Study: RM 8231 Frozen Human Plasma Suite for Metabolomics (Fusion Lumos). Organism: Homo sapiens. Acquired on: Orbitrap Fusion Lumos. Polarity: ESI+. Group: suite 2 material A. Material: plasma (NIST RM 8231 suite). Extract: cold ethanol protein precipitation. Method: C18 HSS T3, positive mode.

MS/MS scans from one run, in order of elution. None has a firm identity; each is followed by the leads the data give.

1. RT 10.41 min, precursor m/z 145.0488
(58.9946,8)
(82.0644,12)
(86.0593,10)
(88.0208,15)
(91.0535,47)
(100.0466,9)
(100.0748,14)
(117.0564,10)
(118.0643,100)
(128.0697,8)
Tentative composition C6H9O4+. Possibly formed in the source. Much of the strong signal is not assigned to this ion.

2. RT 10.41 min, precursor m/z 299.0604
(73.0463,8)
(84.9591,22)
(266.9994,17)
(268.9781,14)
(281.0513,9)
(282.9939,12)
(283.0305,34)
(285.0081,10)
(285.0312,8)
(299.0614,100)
No annotation.

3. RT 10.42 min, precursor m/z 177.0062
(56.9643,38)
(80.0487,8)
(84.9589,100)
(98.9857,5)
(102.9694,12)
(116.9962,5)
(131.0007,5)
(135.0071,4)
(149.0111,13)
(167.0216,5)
Probably not a sample metabolite as such: calcium adduct ion, CaC4H9O5+.

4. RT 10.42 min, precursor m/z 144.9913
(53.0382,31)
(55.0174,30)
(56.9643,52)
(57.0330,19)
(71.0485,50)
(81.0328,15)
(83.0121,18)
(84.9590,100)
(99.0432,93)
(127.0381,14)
By mass alone: 83.0121 C4H3O2+.

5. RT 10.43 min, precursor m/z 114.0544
(55.0175,23) (C3H3O+ (C2H5NO lost))
(68.0489,92) (C4H6N+ (CH2O2 lost))
(69.0693,26)
(70.0645,40) (C4H8N+ (CO2 lost))
(72.0438,24) (C3H6NO+ (C2H2O lost))
(79.0536,19)
(84.0801,29)
(86.0593,28) (C4H8NO+ (CO lost))
(86.0706,39)
(114.0542,100) (C5H8NO2+ precursor)
Ion C5H8NO2+, likely [M+H]+ of C5H7NO2; structure open.

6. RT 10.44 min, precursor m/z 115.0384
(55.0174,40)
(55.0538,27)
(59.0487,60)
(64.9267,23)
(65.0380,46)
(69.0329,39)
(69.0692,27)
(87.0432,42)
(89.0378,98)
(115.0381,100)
Precursor loses CO to 87.0432, CH2O2 to 69.0329, C2H4O2 to 55.0174. By mass alone: 87.0432 C4H7O2+, 69.0329 C4H5O+, 65.0380 C5H5+, 59.0487 C3H7O+, 55.0538 C4H7+, 55.0174 C3H3O+.

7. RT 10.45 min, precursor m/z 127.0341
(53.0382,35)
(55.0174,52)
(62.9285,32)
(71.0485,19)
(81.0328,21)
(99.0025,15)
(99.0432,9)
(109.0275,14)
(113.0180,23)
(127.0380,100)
Precursor loses C2H4 to 99.0025. By mass alone: 71.0485 C4H7O+.

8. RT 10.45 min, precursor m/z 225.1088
(56.9642,71)
(57.0693,84) (C4H9+ (C6H9NaO4 lost))
(69.0693,50) (C5H9+ (C5H9NaO4 lost))
(71.0485,51) (C4H7O+ (C6H11NaO3 lost))
(81.0690,64) (C6H9+ (C4H9NaO4 lost))
(84.9588,100)
(95.0847,80) (C7H11+ (C3H7NaO4 lost))
(105.0328,55) (C7H5O+ (C3H13NaO3 lost))
(209.0101,63)
(225.1072,74) (C10H18NaO4+ precursor)
Tentative composition C10H18NaO4+.

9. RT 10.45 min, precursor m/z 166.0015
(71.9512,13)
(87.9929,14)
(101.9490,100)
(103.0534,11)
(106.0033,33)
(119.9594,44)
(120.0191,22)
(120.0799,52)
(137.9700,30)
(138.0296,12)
Likely inorganic or metal-containing ion. This scan alone may not settle the call.

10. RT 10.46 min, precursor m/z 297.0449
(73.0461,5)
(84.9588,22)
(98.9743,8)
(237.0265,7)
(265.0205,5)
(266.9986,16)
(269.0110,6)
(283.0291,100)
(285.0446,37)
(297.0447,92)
Formula candidates: C10H9N4O7+ 0.09.

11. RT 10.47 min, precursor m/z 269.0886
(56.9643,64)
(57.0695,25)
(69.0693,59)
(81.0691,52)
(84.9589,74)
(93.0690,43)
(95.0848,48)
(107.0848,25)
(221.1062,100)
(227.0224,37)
By mass alone: 107.0848 C8H11+, 95.0848 C7H11+, 93.0690 C7H9+, 81.0691 C6H9+, 69.0693 C5H9+, 57.0695 C4H9+.

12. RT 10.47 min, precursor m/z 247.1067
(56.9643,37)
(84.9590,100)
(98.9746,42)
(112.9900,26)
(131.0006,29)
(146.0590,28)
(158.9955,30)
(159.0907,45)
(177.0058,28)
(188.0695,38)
Probably not a sample metabolite as such: calcium adduct ion, CaC7H19N4O3+.

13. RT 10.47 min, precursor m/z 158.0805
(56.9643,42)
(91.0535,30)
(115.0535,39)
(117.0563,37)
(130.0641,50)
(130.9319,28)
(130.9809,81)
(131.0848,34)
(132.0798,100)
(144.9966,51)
Composition C7H12NO3+; not identified further. This scan alone may not settle the call. Much of the strong signal is not assigned to this ion.

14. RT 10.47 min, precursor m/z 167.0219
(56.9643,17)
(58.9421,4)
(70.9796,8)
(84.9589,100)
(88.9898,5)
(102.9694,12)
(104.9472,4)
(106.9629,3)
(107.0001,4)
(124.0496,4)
Likely inorganic or metal-containing ion.

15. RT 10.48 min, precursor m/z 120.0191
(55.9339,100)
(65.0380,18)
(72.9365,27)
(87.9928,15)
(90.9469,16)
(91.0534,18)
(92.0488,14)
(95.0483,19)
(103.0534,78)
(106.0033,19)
Precursor loses CH4O to 87.9928. By mass alone: 65.0380 C5H5+.

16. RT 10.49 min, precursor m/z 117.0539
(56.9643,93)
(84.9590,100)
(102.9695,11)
Tentative composition C5H9O3+. This spectrum alone may not be enough to confirm it. Much of the strong signal is not assigned to this ion.

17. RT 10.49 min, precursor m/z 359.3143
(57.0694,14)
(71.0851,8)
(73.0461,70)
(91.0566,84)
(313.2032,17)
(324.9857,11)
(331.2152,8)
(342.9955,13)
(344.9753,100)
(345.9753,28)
Composition C21H43O4+; not identified further. Much of the strong signal is not assigned to this ion.

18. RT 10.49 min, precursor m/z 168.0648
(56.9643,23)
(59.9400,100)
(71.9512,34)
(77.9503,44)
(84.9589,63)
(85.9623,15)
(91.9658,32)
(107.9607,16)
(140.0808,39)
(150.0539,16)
Tentative composition C8H10NO3+. Much of the strong signal is not assigned to this ion.

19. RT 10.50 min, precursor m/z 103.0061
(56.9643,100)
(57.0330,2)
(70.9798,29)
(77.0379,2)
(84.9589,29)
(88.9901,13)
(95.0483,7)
Likely inorganic or metal-containing ion.

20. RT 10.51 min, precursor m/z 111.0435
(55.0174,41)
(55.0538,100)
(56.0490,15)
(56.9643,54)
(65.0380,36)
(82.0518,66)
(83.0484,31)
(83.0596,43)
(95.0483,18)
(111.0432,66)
Ion C6H7O2+, likely [M+H]+ of C6H6O2; structure open.

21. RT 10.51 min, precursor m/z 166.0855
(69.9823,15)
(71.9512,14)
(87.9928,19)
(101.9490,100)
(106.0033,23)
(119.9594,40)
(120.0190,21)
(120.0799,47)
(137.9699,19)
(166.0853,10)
Composition C9H12NO2+; not identified further. Much of the strong signal is not assigned to this ion.

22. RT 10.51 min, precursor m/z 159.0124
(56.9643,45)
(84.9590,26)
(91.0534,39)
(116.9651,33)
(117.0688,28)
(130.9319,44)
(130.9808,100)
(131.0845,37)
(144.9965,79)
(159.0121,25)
Precursor loses C2H4 to 130.9808, C3H6 to 116.9651.

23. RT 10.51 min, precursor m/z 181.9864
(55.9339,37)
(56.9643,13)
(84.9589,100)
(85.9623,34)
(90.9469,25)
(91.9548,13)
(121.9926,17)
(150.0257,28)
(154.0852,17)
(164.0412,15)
No confident match or formula.

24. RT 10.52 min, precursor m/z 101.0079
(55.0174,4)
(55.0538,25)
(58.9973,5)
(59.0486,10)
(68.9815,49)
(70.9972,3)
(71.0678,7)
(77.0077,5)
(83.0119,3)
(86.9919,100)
Probably not a sample metabolite as such: magnesium adduct ion, MgC2H5O3+.

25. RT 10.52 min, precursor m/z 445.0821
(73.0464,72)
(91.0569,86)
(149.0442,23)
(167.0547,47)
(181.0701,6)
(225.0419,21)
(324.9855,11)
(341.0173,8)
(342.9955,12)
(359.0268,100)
Likely siloxane background ion.

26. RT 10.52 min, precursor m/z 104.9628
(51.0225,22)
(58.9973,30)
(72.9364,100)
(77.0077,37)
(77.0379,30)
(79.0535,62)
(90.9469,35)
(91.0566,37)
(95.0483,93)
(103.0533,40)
Precursor loses CH4O to 72.9364.

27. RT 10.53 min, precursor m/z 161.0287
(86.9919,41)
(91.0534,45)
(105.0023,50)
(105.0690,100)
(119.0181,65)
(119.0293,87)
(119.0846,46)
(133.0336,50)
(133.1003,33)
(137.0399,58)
Precursor loses CO to 133.0336, C2H2O to 119.0181.

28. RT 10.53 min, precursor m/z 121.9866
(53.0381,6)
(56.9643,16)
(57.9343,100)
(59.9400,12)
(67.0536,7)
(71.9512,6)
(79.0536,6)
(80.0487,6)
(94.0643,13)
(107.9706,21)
Unassigned.

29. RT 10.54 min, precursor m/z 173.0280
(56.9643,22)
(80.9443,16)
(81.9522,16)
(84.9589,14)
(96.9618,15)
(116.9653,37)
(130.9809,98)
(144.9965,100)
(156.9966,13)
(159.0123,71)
Likely inorganic or metal-containing ion. This scan alone may not settle the call.

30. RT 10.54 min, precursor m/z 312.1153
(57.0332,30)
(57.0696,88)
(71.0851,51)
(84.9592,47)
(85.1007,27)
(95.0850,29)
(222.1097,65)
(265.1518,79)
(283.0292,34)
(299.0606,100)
Composition C17H18N3OS+; not identified further. This scan alone may not settle the call. Much of the strong signal is not assigned to this ion.
